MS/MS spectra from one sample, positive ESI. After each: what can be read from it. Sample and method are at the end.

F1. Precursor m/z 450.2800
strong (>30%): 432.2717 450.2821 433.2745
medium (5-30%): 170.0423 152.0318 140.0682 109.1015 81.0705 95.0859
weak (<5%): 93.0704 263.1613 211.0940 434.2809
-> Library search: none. Formula: undetermined. Low-mass fragments fit 109.1015 C8H13+, 95.0859 C7H11+, 81.0705 C6H9+. It comes off at 4.9 min.

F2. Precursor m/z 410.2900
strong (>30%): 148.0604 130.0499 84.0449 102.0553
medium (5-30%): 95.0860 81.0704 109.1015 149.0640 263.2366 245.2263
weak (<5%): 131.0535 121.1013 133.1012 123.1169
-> Ion C23H40NO5+, likely [M+H]+ of C23H39NO5; structure open. It comes off at 4.9 min.
Annotated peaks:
m/z 263.2366 C18H31O+ loss of C5H9NO4
m/z 245.2263 C18H29+ loss of C5H11NO5
m/z 148.0604 C5H10NO4+
m/z 130.0499 C5H8NO3+
m/z 123.1169 C9H15+
m/z 109.1015 C8H13+
m/z 102.0553 C4H8NO2+
m/z 95.0860 C7H11+
m/z 84.0449 C4H6NO+
m/z 81.0704 C6H9+

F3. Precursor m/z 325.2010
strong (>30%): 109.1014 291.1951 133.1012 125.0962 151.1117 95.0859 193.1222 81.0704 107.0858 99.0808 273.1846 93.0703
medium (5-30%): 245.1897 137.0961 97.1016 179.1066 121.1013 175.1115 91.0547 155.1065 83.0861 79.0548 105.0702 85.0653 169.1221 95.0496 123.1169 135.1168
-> Ion C18H29O5+, likely [M+H]+ of C18H28O5; structure open. It comes off at 5.0 min.
Annotated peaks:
m/z 245.1897 C17H25O+ loss of CH4O4
m/z 193.1222 C12H17O2+ loss of C6H12O3
m/z 179.1066 C11H15O2+ loss of C7H14O3
m/z 175.1115 C12H15O+ loss of C6H14O4
m/z 169.1221 C10H17O2+ loss of C8H12O3
m/z 155.1065 C9H15O2+ loss of C9H14O3
m/z 151.1117 C10H15O+ loss of C8H14O4
m/z 137.0961 C9H13O+ loss of C9H16O4
m/z 123.1169 C9H15+
m/z 109.1014 C8H13+
m/z 107.0858 C8H11+
m/z 105.0702 C8H9+
m/z 99.0808 C6H11O+
m/z 97.1016 C7H13+
m/z 95.0859 C7H11+
m/z 95.0496 C6H7O+
m/z 93.0703 C7H9+
m/z 91.0547 C7H7+
m/z 85.0653 C5H9O+
m/z 83.0861 C6H11+
m/z 81.0704 C6H9+
m/z 79.0548 C6H7+

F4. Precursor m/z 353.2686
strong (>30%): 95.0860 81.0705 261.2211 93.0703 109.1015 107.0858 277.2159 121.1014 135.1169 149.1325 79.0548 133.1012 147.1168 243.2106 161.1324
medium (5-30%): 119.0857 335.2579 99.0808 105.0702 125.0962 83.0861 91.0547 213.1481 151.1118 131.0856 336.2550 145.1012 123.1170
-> Tentatively the lipid MG 18:3 (C21H36O4, [M+H]+). It comes off at 5.0 min.
Annotated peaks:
m/z 335.2579 C21H35O3+ loss of H2O
m/z 277.2159 C18H29O2+ loss of C3H8O2
m/z 261.2211 C18H29O+ loss of C3H8O3
m/z 243.2106 C18H27+ loss of C3H10O4
m/z 213.1481 C12H21O3+ loss of C9H16O
m/z 161.1324 C12H17+ loss of C9H20O4
m/z 151.1118 C10H15O+
m/z 149.1325 C11H17+
m/z 147.1168 C11H15+
m/z 145.1012 C11H13+
m/z 131.0856 C10H11+
m/z 123.1170 C9H15+
m/z 119.0857 C9H11+
m/z 109.1015 C8H13+
m/z 107.0858 C8H11+
m/z 105.0702 C8H9+
m/z 99.0808 C6H11O+
m/z 95.0860 C7H11+
m/z 93.0703 C7H9+
m/z 91.0547 C7H7+
m/z 83.0861 C6H11+
m/z 81.0705 C6H9+
m/z 79.0548 C6H7+

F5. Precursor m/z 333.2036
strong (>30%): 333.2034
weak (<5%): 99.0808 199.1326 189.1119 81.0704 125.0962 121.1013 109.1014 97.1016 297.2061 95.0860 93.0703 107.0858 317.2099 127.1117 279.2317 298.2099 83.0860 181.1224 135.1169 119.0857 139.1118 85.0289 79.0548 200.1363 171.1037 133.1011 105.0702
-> Ion C18H30NaO4+, likely [M+Na]+ of C18H30O4; structure open. This scan alone may not settle the call. It comes off at 5.0 min.
Annotated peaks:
m/z 333.2034 precursor
m/z 297.2061 C17H29O4+ loss of CHNa
m/z 199.1326 C11H19O3+ loss of C7H11NaO
m/z 189.1119 C9H17O4+ loss of C9H13Na
m/z 181.1224 C11H17O2+ loss of C7H13NaO2
m/z 139.1118 C9H15O+ loss of C9H15NaO3
m/z 127.1117 C8H15O+
m/z 119.0857 C9H11+
m/z 109.1014 C8H13+
m/z 107.0858 C8H11+
m/z 105.0702 C8H9+
m/z 99.0808 C6H11O+
m/z 97.1016 C7H13+
m/z 95.0860 C7H11+
m/z 93.0703 C7H9+
m/z 85.0289 C4H5O2+
m/z 83.0860 C6H11+
m/z 81.0704 C6H9+
m/z 79.0548 C6H7+

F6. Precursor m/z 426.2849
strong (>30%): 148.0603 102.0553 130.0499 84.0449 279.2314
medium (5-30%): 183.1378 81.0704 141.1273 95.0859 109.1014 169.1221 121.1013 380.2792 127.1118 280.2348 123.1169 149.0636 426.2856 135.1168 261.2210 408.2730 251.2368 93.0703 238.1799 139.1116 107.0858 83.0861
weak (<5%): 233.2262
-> Ion C23H40NO6+, likely [M+H]+ of C23H39NO6; structure open. Likely class: Carboxylic acids and derivatives. It comes off at 5.0 min.
Annotated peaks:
m/z 426.2856 precursor
m/z 380.2792 C22H38NO4+ loss of CH2O2
m/z 279.2314 C18H31O2+ loss of C5H9NO4
m/z 261.2210 C18H29O+ loss of C5H11NO5
m/z 251.2368 C17H31O+ loss of C6H9NO5
m/z 238.1799 C14H24NO2+ loss of C9H16O4
m/z 233.2262 C17H29+ loss of C6H11NO6
m/z 183.1378 C11H19O2+
m/z 169.1221 C10H17O2+
m/z 148.0603 C5H10NO4+
m/z 141.1273 C9H17O+
m/z 139.1116 C9H15O+
m/z 130.0499 C5H8NO3+
m/z 127.1118 C8H15O+
m/z 123.1169 C9H15+
m/z 109.1014 C8H13+
m/z 107.0858 C8H11+
m/z 102.0553 C4H8NO2+
m/z 95.0859 C7H11+
m/z 93.0703 C7H9+
m/z 84.0449 C4H6NO+
m/z 83.0861 C6H11+
m/z 81.0704 C6H9+

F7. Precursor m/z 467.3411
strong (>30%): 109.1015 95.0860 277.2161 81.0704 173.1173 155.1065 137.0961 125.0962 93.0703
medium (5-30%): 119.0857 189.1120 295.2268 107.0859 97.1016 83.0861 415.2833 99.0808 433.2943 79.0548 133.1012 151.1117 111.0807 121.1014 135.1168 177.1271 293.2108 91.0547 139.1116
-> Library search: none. Formula: undetermined. Low-mass fragments fit 173.1173 C9H17O3+, 137.0961 C9H13O+, 119.0857 C9H11+, 111.0807 C7H11O+, 109.1015 C8H13+, 107.0859 C8H11+, 99.0808 C6H11O+, 97.1016 C7H13+, 95.0860 C7H11+, 93.0703 C7H9+, 91.0547 C7H7+, 83.0861 C6H11+, 81.0704 C6H9+, 79.0548 C6H7+. It comes off at 5.0 min.

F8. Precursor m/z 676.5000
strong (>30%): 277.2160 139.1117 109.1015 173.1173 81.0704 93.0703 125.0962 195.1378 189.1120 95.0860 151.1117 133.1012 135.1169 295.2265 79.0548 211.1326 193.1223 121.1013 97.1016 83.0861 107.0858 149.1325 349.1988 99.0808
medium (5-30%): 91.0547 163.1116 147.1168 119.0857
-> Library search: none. Ranked ion formulas (unconfirmed): C36H70NO10+, score 0.59. If right, neutral C36H66O10, [M+NH4]+. Assuming C36H70NO10+: main product ions: 295.2265 C18H31O3+, 277.2160 C18H29O2+, 211.1326 C12H19O3+, 195.1378 C12H19O2+, 193.1223 C12H17O2+, 189.1120 C9H17O4+, 173.1173 C9H17O3+, 163.1116 C11H15O+, 151.1117 C10H15O+, 149.1325 C11H17+, 147.1168 C11H15+, 139.1117 C9H15O+, 119.0857 C9H11+, 109.1015 C8H13+, 107.0858 C8H11+, 99.0808 C6H11O+, 97.1016 C7H13+, 95.0860 C7H11+, 93.0703 C7H9+, 91.0547 C7H7+, 83.0861 C6H11+, 81.0704 C6H9+, 79.0548 C6H7+. It comes off at 5.0 min.

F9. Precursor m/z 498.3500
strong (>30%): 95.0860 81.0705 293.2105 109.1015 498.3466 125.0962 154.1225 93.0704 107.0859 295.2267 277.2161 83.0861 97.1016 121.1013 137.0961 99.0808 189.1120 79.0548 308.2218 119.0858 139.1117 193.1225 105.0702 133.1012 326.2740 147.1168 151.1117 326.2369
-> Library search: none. Formula: undetermined. Low-mass fragments fit 147.1168 C11H15+, 139.1117 C9H15O+, 137.0961 C9H13O+, 119.0858 C9H11+, 109.1015 C8H13+, 107.0859 C8H11+, 105.0702 C8H9+, 99.0808 C6H11O+, 97.1016 C7H13+, 95.0860 C7H11+, 93.0704 C7H9+, 83.0861 C6H11+, 81.0705 C6H9+, 79.0548 C6H7+. It comes off at 5.0 min.

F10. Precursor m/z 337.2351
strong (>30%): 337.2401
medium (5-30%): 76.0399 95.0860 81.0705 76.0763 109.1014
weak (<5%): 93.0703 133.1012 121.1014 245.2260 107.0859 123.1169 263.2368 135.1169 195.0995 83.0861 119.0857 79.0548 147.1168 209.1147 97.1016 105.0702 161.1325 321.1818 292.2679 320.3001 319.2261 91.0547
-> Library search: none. Formula: undetermined. Precursor loses H2O to 319.2261. Low-mass fragments fit 123.1169 C9H15+, 119.0857 C9H11+, 109.1014 C8H13+, 107.0859 C8H11+, 105.0702 C8H9+, 97.1016 C7H13+, 95.0860 C7H11+, 93.0703 C7H9+, 91.0547 C7H7+, 83.0861 C6H11+, 81.0705 C6H9+, 79.0548 C6H7+, 76.0763 C3H10NO+, 76.0399 C2H6NO2+. It comes off at 5.0 min.

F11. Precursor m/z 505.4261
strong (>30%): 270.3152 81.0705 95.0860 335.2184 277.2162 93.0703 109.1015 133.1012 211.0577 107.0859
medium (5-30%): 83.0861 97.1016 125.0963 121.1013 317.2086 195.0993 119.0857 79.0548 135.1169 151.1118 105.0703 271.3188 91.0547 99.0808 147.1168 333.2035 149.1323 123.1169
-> Composition C32H57O4+; not identified further. This scan alone may not settle the call. It comes off at 5.1 min.
Annotated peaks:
m/z 277.2162 C18H29O2+
m/z 151.1118 C10H15O+
m/z 149.1323 C11H17+
m/z 147.1168 C11H15+
m/z 123.1169 C9H15+
m/z 119.0857 C9H11+
m/z 109.1015 C8H13+
m/z 107.0859 C8H11+
m/z 105.0703 C8H9+
m/z 99.0808 C6H11O+
m/z 97.1016 C7H13+
m/z 95.0860 C7H11+
m/z 93.0703 C7H9+
m/z 91.0547 C7H7+
m/z 83.0861 C6H11+
m/z 81.0705 C6H9+
m/z 79.0548 C6H7+

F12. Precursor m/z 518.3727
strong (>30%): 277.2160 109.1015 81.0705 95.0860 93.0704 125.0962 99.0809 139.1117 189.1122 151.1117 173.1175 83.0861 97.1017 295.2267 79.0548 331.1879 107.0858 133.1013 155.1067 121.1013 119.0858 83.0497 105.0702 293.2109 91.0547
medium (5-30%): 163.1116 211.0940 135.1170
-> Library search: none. Formula: undetermined. Low-mass fragments fit 173.1175 C9H17O3+, 155.1067 C9H15O2+, 151.1117 C10H15O+, 119.0858 C9H11+, 109.1015 C8H13+, 107.0858 C8H11+, 105.0702 C8H9+, 99.0809 C6H11O+, 97.1017 C7H13+, 95.0860 C7H11+, 93.0704 C7H9+, 91.0547 C7H7+, 83.0861 C6H11+, 83.0497 C5H7O+, 81.0705 C6H9+, 79.0548 C6H7+. Commonly read as 91.0547 (benzyl or tropylium), though other structures fit. It comes off at 5.1 min.

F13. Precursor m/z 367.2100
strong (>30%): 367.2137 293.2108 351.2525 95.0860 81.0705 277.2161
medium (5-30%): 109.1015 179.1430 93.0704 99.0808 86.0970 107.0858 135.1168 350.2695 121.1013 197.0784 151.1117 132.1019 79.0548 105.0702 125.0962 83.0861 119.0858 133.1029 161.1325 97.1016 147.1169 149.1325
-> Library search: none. Formula: undetermined. Precursor loses C2H2O3 to 293.2108. Low-mass fragments fit 161.1325 C12H17+, 149.1325 C11H17+, 147.1169 C11H15+, 132.1019 C6H14NO2+, 119.0858 C9H11+, 109.1015 C8H13+, 107.0858 C8H11+, 105.0702 C8H9+, 99.0808 C6H11O+, 97.1016 C7H13+, 95.0860 C7H11+, 93.0704 C7H9+, 86.0970 C5H12N+, 83.0861 C6H11+, 81.0705 C6H9+, 79.0548 C6H7+. Commonly read as 86.0970 (leucine or isoleucine immonium), though other structures fit. It comes off at 5.1 min.

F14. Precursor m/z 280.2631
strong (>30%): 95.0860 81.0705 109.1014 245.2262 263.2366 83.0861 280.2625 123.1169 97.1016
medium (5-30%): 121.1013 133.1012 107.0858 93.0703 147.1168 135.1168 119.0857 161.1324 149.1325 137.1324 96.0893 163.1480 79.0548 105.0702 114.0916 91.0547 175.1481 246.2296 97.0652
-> Likely the lipid FA 18:2 amide (C18H33NO, [M+H]+). It comes off at 5.1 min.
Annotated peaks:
m/z 280.2625 precursor
m/z 263.2366 C18H31O+ loss of NH3
m/z 245.2262 C18H29+ loss of H2O + NH3
m/z 163.1480 C12H19+ loss of C6H15NO
m/z 149.1325 C11H17+ loss of C7H17NO
m/z 147.1168 C11H15+ loss of C7H19NO
m/z 137.1324 C10H17+ loss of C8H17NO
m/z 123.1169 C9H15+ loss of C9H19NO
m/z 119.0857 C9H11+ loss of C9H23NO
m/z 114.0916 C6H12NO+ loss of C12H22
m/z 109.1014 C8H13+ loss of C10H21NO
m/z 107.0858 C8H11+ loss of C10H23NO
m/z 105.0702 C8H9+ loss of C10H25NO
m/z 97.1016 C7H13+ loss of C11H21NO
m/z 97.0652 C6H9O+ loss of C12H25N
m/z 95.0860 C7H11+ loss of C11H23NO
m/z 93.0703 C7H9+ loss of C11H25NO
m/z 91.0547 C7H7+ loss of C11H27NO
m/z 83.0861 C6H11+ loss of C12H23NO
m/z 81.0705 C6H9+ loss of C12H25NO
m/z 79.0548 C6H7+

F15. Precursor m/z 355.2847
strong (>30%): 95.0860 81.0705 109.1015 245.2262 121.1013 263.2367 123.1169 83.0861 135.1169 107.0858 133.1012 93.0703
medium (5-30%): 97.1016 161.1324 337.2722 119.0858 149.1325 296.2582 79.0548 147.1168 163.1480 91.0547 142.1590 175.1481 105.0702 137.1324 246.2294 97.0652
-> Ion C21H39O4+, likely [M+H]+ of C21H38O4; structure open. It comes off at 5.1 min.
Annotated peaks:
m/z 263.2367 C18H31O+ loss of C3H8O3
m/z 245.2262 C18H29+ loss of C3H10O4
m/z 175.1481 C13H19+ loss of C8H20O4
m/z 163.1480 C12H19+ loss of C9H20O4
m/z 161.1324 C12H17+ loss of C9H22O4
m/z 149.1325 C11H17+
m/z 147.1168 C11H15+
m/z 137.1324 C10H17+
m/z 123.1169 C9H15+
m/z 119.0858 C9H11+
m/z 109.1015 C8H13+
m/z 107.0858 C8H11+
m/z 105.0702 C8H9+
m/z 97.1016 C7H13+
m/z 97.0652 C6H9O+
m/z 95.0860 C7H11+
m/z 93.0703 C7H9+
m/z 91.0547 C7H7+
m/z 83.0861 C6H11+
m/z 81.0705 C6H9+
m/z 79.0548 C6H7+

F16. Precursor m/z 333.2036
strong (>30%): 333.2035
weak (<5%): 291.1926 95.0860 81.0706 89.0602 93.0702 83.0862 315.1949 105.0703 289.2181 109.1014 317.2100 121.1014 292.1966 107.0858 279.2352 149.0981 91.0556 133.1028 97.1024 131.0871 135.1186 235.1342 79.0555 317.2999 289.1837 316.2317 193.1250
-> Ion C18H30NaO4+, likely [M+Na]+ of C18H30O4; structure open. It comes off at 5.2 min.
Annotated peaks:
m/z 333.2035 precursor
m/z 315.1949 C18H28NaO3+ loss of H2O
m/z 291.1926 C16H28NaO3+ loss of C2H2O
m/z 235.1342 C14H19O3+ loss of C4H11NaO
m/z 109.1014 C8H13+
m/z 107.0858 C8H11+
m/z 105.0703 C8H9+
m/z 95.0860 C7H11+
m/z 93.0702 C7H9+
m/z 83.0862 C6H11+
m/z 81.0706 C6H9+

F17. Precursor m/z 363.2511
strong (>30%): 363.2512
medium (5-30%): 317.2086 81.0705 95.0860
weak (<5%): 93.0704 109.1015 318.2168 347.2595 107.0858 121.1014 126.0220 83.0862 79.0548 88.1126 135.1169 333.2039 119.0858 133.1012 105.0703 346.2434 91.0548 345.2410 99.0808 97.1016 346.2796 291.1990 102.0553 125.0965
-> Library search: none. Formula: undetermined. Precursor loses H2O to 345.2410. Low-mass fragments fit 119.0858 C9H11+, 109.1015 C8H13+, 107.0858 C8H11+, 105.0703 C8H9+, 102.0553 C4H8NO2+, 99.0808 C6H11O+, 97.1016 C7H13+, 95.0860 C7H11+, 93.0704 C7H9+, 91.0548 C7H7+, 88.1126 C5H14N+, 83.0862 C6H11+, 81.0705 C6H9+, 79.0548 C6H7+. It comes off at 5.2 min.

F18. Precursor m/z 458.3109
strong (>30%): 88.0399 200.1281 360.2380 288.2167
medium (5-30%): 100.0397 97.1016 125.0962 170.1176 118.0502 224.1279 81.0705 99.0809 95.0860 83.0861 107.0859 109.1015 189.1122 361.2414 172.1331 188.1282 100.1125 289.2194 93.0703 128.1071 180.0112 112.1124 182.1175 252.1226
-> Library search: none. Ranked ion formulas (unconfirmed): C24H44NO7+, score 0.80. Assuming C24H44NO7+: peaks explained: 360.2380 C18H34NO6+, 288.2167 C15H30NO4+, 224.1279 C12H18NO3+, 200.1281 C10H18NO3+, 189.1122 C9H17O4+, 188.1282 C9H18NO3+, 182.1175 C10H16NO2+, 172.1331 C9H18NO2+, 170.1176 C9H16NO2+, 109.1015 C8H13+, 107.0859 C8H11+, 99.0809 C6H11O+, 97.1016 C7H13+, 95.0860 C7H11+, 93.0703 C7H9+, 83.0861 C6H11+, 81.0705 C6H9+. It comes off at 5.2 min.

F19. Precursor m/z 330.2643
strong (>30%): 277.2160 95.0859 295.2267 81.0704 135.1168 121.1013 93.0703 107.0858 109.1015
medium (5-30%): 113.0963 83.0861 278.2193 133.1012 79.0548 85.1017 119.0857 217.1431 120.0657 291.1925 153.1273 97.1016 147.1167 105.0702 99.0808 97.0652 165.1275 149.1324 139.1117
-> [M+NH4]+ of C18H32O4; a weak lead is CCCCCC1OC1CC1OC1CCCCCCCC(=O)O or something close to it. It comes off at 5.2 min.
Annotated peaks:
m/z 295.2267 C18H31O3+ loss of H2O + NH3
m/z 277.2160 C18H29O2+ loss of 2 H2O + NH3
m/z 217.1431 C11H21O4+ loss of C7H15N
m/z 165.1275 C11H17O+ loss of C7H19NO3
m/z 153.1273 C10H17O+ loss of C8H19NO3
m/z 149.1324 C11H17+ loss of C7H19NO4
m/z 147.1167 C11H15+ loss of C7H21NO4
m/z 139.1117 C9H15O+ loss of C9H21NO3
m/z 119.0857 C9H11+
m/z 113.0963 C7H13O+
m/z 109.1015 C8H13+
m/z 107.0858 C8H11+
m/z 105.0702 C8H9+
m/z 99.0808 C6H11O+
m/z 97.1016 C7H13+
m/z 97.0652 C6H9O+
m/z 95.0859 C7H11+
m/z 93.0703 C7H9+
m/z 85.1017 C6H13+
m/z 83.0861 C6H11+
m/z 81.0704 C6H9+
m/z 79.0548 C6H7+
Candidates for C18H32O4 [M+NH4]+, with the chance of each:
CCCCCC1OC1CC1OC1CCCCCCCC(=O)O 0.41
none of these 0.59

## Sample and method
Study organism: Homo sapiens
MS platform: Q Exactive
Preparation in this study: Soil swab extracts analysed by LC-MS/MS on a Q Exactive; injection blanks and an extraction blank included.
Setting: pine forest
Treatment: corpse decomposition
Health: post rupture
Time: 18 days since placement
Material: soil beneath corpse left hip
Title: Soil from Forensics Body Decomposition Project
